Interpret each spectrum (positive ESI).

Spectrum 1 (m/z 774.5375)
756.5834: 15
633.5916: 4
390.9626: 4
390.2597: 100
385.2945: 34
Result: The ion is C45H77NO7P+. A better scan would help confirm this. It comes off at 51.7 min.

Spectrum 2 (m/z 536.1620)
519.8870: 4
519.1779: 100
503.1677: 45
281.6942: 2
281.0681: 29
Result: Reads as siloxane background ion. A better scan would help confirm this. (p = 0.93). It comes off at 51.9 min.

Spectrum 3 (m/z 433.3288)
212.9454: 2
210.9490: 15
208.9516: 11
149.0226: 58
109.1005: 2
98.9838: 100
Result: Tentative composition C27H45O4+. Much of the strong signal is not assigned to this ion. It comes off at 51.9 min.

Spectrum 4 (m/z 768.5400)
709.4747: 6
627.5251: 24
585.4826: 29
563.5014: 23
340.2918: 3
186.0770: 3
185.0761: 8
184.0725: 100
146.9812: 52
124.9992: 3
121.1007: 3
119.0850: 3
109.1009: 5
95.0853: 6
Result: Precursor loses C2H8NO4P to 627.5251. Fragments with one fitting formula: 95.0853 C7H11+. It comes off at 51.9 min.

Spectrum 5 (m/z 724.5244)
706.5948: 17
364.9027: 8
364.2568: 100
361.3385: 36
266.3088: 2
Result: The ion is C41H75NO7P+. A better scan would help confirm this. Much of the strong signal is not assigned to this ion. It comes off at 52.2 min.

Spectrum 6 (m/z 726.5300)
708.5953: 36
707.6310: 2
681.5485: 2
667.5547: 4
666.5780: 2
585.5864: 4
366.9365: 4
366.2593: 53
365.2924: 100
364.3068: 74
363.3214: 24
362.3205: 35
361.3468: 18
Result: Tentative composition C41H75NO7P+. What was isolated is the M+2 isotope of that ion. It comes off at 52.2 min.

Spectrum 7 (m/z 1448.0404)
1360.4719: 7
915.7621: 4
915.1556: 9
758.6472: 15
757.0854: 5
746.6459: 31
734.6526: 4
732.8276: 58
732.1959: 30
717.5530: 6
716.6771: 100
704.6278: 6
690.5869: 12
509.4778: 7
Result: Tentative composition C82H149N2O14P2+. Another ion of the same compound would help confirm this. Much of the strong signal is not assigned to this ion. It comes off at 52.3 min.

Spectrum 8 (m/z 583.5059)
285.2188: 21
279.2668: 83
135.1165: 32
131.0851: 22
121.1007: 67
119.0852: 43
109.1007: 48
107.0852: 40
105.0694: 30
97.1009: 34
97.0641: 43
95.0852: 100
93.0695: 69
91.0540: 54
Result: Tentative composition C39H67O3+. (p = 0.51). It comes off at 52.3 min.
Annotated peaks: 279.2668: C19H35O+; 135.1165: C10H15+; 131.0851: C10H11+; 121.1007: C9H13+; 119.0852: C9H11+; 109.1007: C8H13+; 107.0852: C8H11+; 105.0694: C8H9+; 97.1009: C7H13+; 97.0641: C6H9O+; 95.0852: C7H11+; 93.0695: C7H9+; 91.0540: C7H7+

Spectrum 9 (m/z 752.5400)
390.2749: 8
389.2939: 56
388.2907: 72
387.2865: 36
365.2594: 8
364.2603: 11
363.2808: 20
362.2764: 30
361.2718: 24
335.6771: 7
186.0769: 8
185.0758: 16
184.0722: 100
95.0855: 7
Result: Fragments with one fitting formula: 95.0855 C7H11+. It comes off at 52.8 min.

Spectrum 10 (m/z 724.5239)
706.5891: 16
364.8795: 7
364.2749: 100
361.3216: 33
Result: The ion is C41H75NO7P+. A better scan would help confirm this. (p = 0.98). It comes off at 53.2 min.

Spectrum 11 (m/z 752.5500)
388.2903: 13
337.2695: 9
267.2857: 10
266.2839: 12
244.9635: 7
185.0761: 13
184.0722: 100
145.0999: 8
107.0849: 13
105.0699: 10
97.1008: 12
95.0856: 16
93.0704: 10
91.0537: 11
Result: Fragments with one fitting formula: 145.0999 C11H13+, 107.0849 C8H11+, 105.0699 C8H9+, 97.1008 C7H13+, 95.0856 C7H11+, 91.0537 C7H7+. It comes off at 54.1 min.

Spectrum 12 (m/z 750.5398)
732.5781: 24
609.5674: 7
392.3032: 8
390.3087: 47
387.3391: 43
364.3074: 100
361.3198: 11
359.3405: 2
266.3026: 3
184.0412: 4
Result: The ion is C43H77NO7P+. A better scan would help confirm this. (p = 0.98). It comes off at 54.3 min.

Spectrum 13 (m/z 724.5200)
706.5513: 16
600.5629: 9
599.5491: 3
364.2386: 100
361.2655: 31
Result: The ion is C41H75NO7P+. Class: Glycerophospholipids. A better scan would help confirm this. (p = 0.96). It comes off at 54.4 min.

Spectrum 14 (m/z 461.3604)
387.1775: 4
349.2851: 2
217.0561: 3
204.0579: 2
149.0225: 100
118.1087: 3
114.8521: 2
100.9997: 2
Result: Tentative composition C29H49O4+. (p = 0.63). It comes off at 55.0 min.
Annotated peaks: 149.0225: C8H5O3+
Candidates for C29H48O4 [M+H]+, with the chance of each: 1-O-decyl 2-O-undecyl benzene-1,2-dicarboxylate, CCCCCCCCCCCOC(=O)c1ccccc1C(=O)OCCCCCCCCCC, p=16%; 1-O-decyl 2-O-(9-methyldecyl) benzene-1,2-dicarboxylate, CCCCCCCCCCOC(=O)c1ccccc1C(=O)OCCCCCCCCC(C)C, p=5%; 1-O-hexadecyl 2-O-(3-methylbutyl) benzene-1,2-dicarboxylate, CCCCCCCCCCCCCCCCOC(=O)c1ccccc1C(=O)OCCC(C)C, p=4%; 2-O-(8-methylnonyl) 1-O-undecyl benzene-1,2-dicarboxylate, CCCCCCCCCCCOC(=O)c1ccccc1C(=O)OCCCCCCCC(C)C, p=3%; 2-O-hexan-3-yl 1-O-pentadecyl benzene-1,2-dicarboxylate, CCCCCCCCCCCCCCCOC(=O)c1ccccc1C(=O)OC(CC)CCC, p=3%; something else, p=69%

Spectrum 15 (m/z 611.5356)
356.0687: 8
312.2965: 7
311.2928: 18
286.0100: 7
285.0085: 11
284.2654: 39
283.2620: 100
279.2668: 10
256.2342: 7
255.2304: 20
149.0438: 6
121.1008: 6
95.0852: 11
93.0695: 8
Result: Fragments with one fitting formula: 121.1008 C9H13+, 95.0852 C7H11+, 93.0695 C7H9+. It comes off at 55.4 min.

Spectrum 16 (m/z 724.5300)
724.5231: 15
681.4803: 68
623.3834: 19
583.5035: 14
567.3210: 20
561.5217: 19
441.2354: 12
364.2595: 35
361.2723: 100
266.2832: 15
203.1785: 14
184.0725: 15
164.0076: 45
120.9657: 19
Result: Unknown. It comes off at 55.6 min.

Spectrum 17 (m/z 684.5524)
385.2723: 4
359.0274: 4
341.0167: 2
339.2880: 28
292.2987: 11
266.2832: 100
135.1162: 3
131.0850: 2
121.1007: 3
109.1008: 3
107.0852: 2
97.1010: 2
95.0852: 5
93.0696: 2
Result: Tentative composition C43H74NO5+. (p = 0.76). It comes off at 55.9 min.
Annotated peaks: 339.2880: C21H39O3+; 292.2987: C20H38N+; 266.2832: C18H36N+; 95.0852: C7H11+

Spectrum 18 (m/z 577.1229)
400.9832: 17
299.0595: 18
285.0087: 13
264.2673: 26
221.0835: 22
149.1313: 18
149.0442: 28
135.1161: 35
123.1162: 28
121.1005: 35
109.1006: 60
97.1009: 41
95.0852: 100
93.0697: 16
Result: Reads as siloxane background ion. A better scan would help confirm this. (p = 0.93). It comes off at 56.2 min.

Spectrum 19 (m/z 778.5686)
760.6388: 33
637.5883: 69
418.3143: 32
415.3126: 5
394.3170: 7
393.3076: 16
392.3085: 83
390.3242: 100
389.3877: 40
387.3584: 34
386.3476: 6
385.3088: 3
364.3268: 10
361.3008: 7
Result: Tentative composition C45H81NO7P+. A better scan would help confirm this. (p = 0.71). It comes off at 56.2 min.
Annotated peaks: 637.5883: C44H77O2+

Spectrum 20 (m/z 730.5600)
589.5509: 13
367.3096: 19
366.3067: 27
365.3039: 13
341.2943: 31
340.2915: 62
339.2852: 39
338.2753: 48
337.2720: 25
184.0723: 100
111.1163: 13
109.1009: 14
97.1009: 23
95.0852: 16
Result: Fragments with one fitting formula: 111.1163 C8H15+, 109.1009 C8H13+, 97.1009 C7H13+, 95.0852 C7H11+. It comes off at 56.7 min.

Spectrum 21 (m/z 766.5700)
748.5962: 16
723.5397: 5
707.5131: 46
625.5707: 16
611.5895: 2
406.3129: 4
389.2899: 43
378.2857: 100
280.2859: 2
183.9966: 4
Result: Tentative composition C44H81NO7P+. It comes off at 56.9 min.

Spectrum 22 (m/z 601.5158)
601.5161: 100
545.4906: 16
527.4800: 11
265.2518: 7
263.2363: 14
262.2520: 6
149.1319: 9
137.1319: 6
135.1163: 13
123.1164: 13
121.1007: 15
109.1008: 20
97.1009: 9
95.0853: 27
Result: Tentative composition C39H69O4+. (p = 0.85). It comes off at 57.0 min.
Annotated peaks: 601.5161: C39H69O4+ precursor; 545.4906: C36H65O3+ (loss of C3H4O); 527.4800: C36H63O2+ (loss of C3H6O2); 265.2518: C18H33O+; 263.2363: C18H31O+; 149.1319: C11H17+; 137.1319: C10H17+; 135.1163: C10H15+; 123.1164: C9H15+; 121.1007: C9H13+; 109.1008: C8H13+; 97.1009: C7H13+; 95.0853: C7H11+

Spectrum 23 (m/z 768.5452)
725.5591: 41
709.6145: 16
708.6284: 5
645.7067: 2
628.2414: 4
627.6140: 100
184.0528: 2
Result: Tentative composition C41H80NNaO8P+. A better scan would help confirm this. Much of the strong signal is not assigned to this ion. It comes off at 57.1 min.

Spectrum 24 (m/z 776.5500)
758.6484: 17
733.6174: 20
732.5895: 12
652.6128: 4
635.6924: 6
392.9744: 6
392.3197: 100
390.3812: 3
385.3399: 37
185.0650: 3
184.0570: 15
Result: Tentative composition C43H80NNaO7P+. Another ion of the same compound would help confirm this. (p = 0.63). It comes off at 57.2 min.
Annotated peaks: 184.0570: C6H11NNaO4+

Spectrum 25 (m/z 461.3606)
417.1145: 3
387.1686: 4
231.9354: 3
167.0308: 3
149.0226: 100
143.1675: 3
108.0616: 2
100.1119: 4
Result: Likely formula C29H48O4 ([M+H]+, ion C29H49O4+). Class: Benzene and substituted derivatives. (p = 0.91). It comes off at 57.3 min.
Annotated peaks: 149.0226: C8H5O3+
Candidates for C29H48O4 [M+H]+, with the chance of each: 1-O-decyl 2-O-undecyl benzene-1,2-dicarboxylate, CCCCCCCCCCCOC(=O)c1ccccc1C(=O)OCCCCCCCCCC, p=16%; 2-henicosoxycarbonylbenzoic acid, CCCCCCCCCCCCCCCCCCCCCOC(=O)c1ccccc1C(=O)O, p=10%; 2-O-heptan-2-yl 1-O-tetradecyl benzene-1,2-dicarboxylate, CCCCCCCCCCCCCCOC(=O)c1ccccc1C(=O)OC(C)CCCCC, p=3%; something else, p=71%

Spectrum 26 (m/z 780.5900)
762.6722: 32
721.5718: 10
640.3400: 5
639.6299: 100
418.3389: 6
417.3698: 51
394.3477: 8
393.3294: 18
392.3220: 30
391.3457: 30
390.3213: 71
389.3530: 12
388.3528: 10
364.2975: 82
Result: The ion is C45H83NO7P+. Class: Glycerophospholipids. A better scan would help confirm this. (p = 0.96). It comes off at 57.6 min.
Annotated peaks: 639.6299: C44H81NO+•; 417.3698: C28H49O2+

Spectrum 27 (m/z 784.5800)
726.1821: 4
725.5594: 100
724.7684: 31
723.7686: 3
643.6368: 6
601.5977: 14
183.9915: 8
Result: Tentative composition C44H83NO8P+. A better scan would help confirm this. Much of the strong signal is not assigned to this ion. It comes off at 57.7 min.

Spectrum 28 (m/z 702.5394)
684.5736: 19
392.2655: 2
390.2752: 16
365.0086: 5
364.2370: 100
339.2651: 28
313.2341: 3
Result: Likely the lipid PE O-34:2 (C39H76NO7P, [M+H]+). A better scan would help confirm this. (p = 0.84). It comes off at 57.7 min.
Annotated peaks: 390.2752: C20H41NO4P+; 339.2651: C17H40O4P+

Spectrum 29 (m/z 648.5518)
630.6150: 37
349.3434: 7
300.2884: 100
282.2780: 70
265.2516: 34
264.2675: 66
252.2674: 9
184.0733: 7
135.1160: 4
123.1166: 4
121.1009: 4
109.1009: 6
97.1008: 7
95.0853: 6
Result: Ranked ion formulas (unconfirmed): C40H74NO5+ (score 0.50, explains 76%). Top candidate: [M+NH4]+ of C40H70O5. Under C40H74NO5+: fragments: 300.2884 C18H38NO2+, 282.2780 C18H36NO+, 265.2516 C18H33O+, 264.2675 C18H34N+, 252.2674 C17H34N+, 135.1160 C10H15+, 109.1009 C8H13+, 97.1008 C7H13+, 95.0853 C7H11+. It comes off at 57.7 min.

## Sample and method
Sample origin: Mus musculus
Acquired on: LTQ Orbitrap Velos
Study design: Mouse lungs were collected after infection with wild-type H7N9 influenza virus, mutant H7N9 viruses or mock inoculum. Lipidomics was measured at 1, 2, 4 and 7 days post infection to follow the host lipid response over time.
Time: 4 days
Material: lung
Method: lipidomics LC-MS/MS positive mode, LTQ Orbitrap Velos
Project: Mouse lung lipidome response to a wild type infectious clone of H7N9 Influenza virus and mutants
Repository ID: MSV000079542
